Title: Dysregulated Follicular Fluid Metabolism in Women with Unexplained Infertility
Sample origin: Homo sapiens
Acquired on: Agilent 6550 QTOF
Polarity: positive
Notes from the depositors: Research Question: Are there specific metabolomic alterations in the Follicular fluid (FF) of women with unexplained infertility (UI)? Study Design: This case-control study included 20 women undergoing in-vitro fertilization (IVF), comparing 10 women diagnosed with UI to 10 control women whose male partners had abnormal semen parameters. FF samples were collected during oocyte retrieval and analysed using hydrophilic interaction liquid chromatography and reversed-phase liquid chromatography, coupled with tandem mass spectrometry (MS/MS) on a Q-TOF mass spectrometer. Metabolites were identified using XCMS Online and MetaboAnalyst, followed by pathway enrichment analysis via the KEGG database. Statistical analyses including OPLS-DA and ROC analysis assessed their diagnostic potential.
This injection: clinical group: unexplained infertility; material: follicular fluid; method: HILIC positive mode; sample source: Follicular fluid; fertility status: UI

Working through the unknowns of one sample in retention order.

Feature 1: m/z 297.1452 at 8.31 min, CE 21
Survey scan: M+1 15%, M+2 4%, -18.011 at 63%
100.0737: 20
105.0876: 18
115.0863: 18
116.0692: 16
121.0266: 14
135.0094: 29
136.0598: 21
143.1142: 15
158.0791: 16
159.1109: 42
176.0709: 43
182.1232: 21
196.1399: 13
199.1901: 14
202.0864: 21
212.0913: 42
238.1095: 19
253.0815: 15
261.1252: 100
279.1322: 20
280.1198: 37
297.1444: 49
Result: Small ions: 159.1109 C7H15N2O2+, 136.0598 C5H6N5+, 121.0266 C7H5O2+, 116.0692 C5H10NO2+. Often a marker: 136.0598 (protonated adenine); isomers are possible.

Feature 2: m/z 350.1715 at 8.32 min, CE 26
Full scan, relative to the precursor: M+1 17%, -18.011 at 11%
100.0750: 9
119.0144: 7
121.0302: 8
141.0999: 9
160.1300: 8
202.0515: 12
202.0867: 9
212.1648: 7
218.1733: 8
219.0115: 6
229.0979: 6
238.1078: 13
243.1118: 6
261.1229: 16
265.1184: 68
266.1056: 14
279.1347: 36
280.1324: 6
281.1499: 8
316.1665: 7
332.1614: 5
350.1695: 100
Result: Candidate ion formulas, none certain: C14H28N3O5S+ (score 0.25, explains 58%). Small ions: 100.0750 C5H10NO+.

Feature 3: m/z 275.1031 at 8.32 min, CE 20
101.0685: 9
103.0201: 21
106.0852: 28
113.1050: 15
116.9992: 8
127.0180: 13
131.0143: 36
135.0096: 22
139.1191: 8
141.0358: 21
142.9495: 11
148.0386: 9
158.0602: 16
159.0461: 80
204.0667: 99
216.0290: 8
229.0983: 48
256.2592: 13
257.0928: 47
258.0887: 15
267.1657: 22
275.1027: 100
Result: Losses from the precursor: H2O to 257.0928, CH2O2 to 229.0983. Small ions: 106.0852 C4H12NO2+.

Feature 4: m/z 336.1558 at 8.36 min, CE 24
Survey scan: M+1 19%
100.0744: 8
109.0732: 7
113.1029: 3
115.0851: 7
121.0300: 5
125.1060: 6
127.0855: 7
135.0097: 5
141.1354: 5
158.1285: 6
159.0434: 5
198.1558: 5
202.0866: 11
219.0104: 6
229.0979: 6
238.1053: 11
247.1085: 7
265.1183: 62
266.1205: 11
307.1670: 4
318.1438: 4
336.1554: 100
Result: Candidate ion formulas, none certain: C13H26N3O5S+ (score 0.76, explains 64%). The first would be C13H25N3O5S as [M+H]+. Assuming C13H26N3O5S+: fragments: 318.1438 C13H24N3O4S+, 265.1183 C10H21N2O4S+, 247.1085 C10H19N2O3S+, 238.1053 C12H16NO4+, 229.0979 C10H17N2O2S+, 202.0866 C9H16NO2S+, 135.0097 C4H7O3S+, 127.0855 C6H11N2O+, 125.1060 C7H13N2+, 121.0300 C4H9O2S+, 115.0851 C5H11N2O+, 100.0744 C5H10NO+.

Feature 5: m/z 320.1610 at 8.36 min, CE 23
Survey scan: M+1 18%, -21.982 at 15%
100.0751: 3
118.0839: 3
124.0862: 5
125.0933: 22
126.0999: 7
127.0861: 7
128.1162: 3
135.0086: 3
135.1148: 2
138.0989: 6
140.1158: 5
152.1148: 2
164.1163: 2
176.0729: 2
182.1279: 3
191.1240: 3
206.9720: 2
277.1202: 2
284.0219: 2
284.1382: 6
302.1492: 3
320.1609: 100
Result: Losses from the precursor: H2O to 302.1492, 2 H2O to 284.1382. Small ions: 164.1163 C9H14N3+, 100.0751 C5H10NO+.

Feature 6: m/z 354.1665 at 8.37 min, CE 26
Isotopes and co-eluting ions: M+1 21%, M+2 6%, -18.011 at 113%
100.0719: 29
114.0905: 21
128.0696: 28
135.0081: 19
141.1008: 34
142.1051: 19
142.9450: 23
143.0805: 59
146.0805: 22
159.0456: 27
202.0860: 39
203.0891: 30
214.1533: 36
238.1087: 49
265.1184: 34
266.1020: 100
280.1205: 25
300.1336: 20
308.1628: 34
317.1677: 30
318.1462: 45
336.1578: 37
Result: Losses from the precursor: 3 H2O to 300.1336. Small ions: 141.1008 C7H13N2O+, 128.0696 C6H10NO2+, 114.0905 C6H12NO+.

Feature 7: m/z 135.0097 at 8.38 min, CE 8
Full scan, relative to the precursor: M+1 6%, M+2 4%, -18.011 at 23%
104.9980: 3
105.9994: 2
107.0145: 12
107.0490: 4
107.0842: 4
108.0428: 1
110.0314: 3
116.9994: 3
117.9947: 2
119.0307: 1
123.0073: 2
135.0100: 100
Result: Losses from the precursor: H2O to 116.9994, CO to 107.0145, CH2O to 104.9980.

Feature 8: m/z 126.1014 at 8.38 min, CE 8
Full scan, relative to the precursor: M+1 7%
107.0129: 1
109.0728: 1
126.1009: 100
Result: Ion formula C6H12N3+; adduct and structure open. A better scan would help confirm this.

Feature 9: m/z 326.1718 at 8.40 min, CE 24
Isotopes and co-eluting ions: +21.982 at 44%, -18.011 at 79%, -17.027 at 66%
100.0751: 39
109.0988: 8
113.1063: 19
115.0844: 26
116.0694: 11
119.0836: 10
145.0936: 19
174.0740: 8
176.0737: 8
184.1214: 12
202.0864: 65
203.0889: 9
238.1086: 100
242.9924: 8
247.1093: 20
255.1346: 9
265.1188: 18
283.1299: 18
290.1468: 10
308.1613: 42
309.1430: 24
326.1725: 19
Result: Losses from the precursor: H2O to 308.1613. Small ions: 116.0694 C5H10NO2+, 113.1063 C6H13N2+.

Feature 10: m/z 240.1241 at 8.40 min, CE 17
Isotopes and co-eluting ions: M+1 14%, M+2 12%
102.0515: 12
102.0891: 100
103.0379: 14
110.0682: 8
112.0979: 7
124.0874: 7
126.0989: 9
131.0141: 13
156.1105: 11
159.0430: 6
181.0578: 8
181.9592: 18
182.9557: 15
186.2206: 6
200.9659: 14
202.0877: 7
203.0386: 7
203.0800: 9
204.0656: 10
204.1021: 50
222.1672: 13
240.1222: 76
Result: Losses from the precursor: 2 H2O to 204.1021.

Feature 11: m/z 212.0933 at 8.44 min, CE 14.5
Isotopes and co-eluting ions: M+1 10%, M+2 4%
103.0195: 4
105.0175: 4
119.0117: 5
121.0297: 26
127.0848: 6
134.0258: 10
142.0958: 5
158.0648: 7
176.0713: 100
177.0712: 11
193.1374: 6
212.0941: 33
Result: Losses from the precursor: 2 H2O to 176.0713, C3H9NO2 to 121.0297.

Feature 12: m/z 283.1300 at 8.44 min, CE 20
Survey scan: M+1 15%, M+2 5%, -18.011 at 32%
100.0741: 25 <C5H10NO+>
100.0956: 8
101.0695: 20 <C4H9N2O+>
102.0532: 9 <C4H8NO2+>
121.0297: 33 <C4H9O2S+>
127.0819: 15
128.0683: 11 <C6H10NO2+>
135.0094: 41 <C4H7O3S+>
141.0988: 11
145.0967: 26
159.0461: 9 <C7H11O2S+>
176.0711: 40 <C7H14NO2S+>
202.0869: 21 <C9H16NO2S+ (loss of CH7NO3)>
212.0934: 40 <C7H18NO4S+ (loss of C3H5NO)>
229.0965: 16
230.0795: 14
238.1049: 15
247.1087: 100 <C10H19N2O3S+ (loss of 2 H2O)>
255.1319: 9
265.1170: 24
266.1031: 46 <C10H20NO5S+ (loss of NH3)>
283.1308: 24 <C10H23N2O5S+ (precursor)>
Result: Ion C10H23N2O5S+, likely [M+H]+ of C10H22N2O5S; structure open. (p = 0.76)

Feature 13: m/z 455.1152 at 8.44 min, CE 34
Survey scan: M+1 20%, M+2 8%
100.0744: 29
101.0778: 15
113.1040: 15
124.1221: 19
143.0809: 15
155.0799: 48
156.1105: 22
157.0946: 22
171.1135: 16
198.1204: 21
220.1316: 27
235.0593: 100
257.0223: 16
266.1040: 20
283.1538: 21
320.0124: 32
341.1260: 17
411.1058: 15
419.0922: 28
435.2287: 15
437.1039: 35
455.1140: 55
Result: Losses from the precursor: H2O to 437.1039, 2 H2O to 419.0922. Small ions: 155.0799 C7H11N2O2+, 100.0744 C5H10NO+.

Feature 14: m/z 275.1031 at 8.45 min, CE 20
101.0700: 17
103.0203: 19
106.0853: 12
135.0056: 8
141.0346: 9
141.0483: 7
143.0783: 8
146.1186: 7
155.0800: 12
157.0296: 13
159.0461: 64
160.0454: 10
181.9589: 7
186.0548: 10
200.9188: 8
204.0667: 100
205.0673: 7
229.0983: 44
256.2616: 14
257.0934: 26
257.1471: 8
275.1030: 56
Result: Candidate ion formulas, none certain: C11H19N2O4S+ (score 0.67, explains 60%). The first would be C11H18N2O4S as [M+H]+. Assuming C11H19N2O4S+: assigned ions: 257.0934 C11H17N2O3S+, 229.0983 C10H17N2O2S+, 204.0667 C8H14NO3S+, 159.0461 C7H11O2S+, 157.0296 C7H9O2S+, 155.0800 C7H11N2O2+, 141.0346 C7H9OS+, 106.0853 C4H12NO2+, 103.0203 C4H7OS+, 101.0700 C4H9N2O+. Losses from the precursor: CH2O2 to 229.0983.

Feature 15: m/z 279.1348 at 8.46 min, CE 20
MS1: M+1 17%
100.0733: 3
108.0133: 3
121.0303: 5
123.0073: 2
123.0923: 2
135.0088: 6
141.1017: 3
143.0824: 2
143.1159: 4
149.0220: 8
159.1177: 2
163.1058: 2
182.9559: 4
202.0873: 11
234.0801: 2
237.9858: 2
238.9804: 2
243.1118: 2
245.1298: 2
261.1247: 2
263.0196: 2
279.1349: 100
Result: Losses from the precursor: H2O to 261.1247. Small ions: 163.1058 C6H15N2O3+, 143.1159 C7H15N2O+.

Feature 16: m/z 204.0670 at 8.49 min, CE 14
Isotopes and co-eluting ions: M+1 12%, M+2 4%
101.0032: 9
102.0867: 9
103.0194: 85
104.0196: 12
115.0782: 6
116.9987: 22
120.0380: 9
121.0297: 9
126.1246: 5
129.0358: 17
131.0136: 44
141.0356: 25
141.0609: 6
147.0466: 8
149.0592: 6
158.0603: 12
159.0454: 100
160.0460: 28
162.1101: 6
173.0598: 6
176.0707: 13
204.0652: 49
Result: Losses from the precursor: CO to 176.0707, CH3NO to 159.0454, CH2O2 to 158.0603, C2H5NO2 to 129.0358.

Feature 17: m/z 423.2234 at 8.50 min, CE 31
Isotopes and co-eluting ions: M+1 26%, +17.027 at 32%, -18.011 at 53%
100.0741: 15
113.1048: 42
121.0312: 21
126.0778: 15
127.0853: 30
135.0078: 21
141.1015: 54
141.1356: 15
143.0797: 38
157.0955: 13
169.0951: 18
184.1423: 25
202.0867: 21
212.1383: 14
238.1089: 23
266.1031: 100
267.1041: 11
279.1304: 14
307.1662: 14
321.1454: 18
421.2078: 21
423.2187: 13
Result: Small ions: 169.0951 C8H13N2O2+, 157.0955 C7H13N2O2+, 143.0797 C6H11N2O2+, 127.0853 C6H11N2O+.

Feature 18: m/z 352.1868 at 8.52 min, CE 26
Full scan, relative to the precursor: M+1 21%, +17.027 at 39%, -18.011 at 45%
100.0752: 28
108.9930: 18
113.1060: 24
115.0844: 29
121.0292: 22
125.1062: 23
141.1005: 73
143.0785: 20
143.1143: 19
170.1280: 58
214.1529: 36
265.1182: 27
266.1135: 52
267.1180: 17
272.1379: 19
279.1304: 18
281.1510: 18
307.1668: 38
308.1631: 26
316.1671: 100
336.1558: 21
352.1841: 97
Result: Small ions: 141.1005 C7H13N2O+, 125.1062 C7H13N2+, 113.1060 C6H13N2+.

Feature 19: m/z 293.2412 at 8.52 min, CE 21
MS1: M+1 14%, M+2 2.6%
142.1196: 7
160.1312: 100 <C8H18NO2+>
259.1062: 4
267.1346: 7
Result: Tentatively Edetol, CC(O)CN(CCN(CC(C)O)CC(C)O)CC(C)O (C14H32N2O4, [M+H]+). The call may need more than this one scan. (p = 0.57).
Chance of each structure for C14H32N2O4 [M+H]+: Edetol, CC(O)CN(CCN(CC(C)O)CC(C)O)CC(C)O: 0.57 | not listed: 0.43

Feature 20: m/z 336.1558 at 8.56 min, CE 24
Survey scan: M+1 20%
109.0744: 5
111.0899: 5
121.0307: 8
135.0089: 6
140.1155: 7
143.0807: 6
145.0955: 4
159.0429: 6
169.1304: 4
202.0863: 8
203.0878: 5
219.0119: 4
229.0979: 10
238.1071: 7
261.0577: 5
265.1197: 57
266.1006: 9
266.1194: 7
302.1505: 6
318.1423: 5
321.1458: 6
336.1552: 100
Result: Candidate ion formulas, none certain: C21H22NO3+ (score 0.36, explains 23%). Small ions: 145.0955 C6H13N2O2+, 109.0744 C6H9N2+.

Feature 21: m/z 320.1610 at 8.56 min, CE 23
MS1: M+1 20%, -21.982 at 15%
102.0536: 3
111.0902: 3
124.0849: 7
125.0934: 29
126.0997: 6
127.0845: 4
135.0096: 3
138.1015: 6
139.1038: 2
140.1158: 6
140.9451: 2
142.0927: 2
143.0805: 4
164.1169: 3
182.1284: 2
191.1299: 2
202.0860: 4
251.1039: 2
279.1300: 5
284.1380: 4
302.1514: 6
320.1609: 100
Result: Small ions: 164.1169 C9H14N3+, 138.1015 C7H12N3+, 111.0902 C6H11N2+, 102.0536 C4H8NO2+.

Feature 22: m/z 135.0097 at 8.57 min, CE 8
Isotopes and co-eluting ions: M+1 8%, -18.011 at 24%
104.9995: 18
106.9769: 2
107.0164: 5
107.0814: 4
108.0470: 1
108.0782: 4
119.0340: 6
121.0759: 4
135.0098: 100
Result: Losses from the precursor: CH2O to 104.9995.
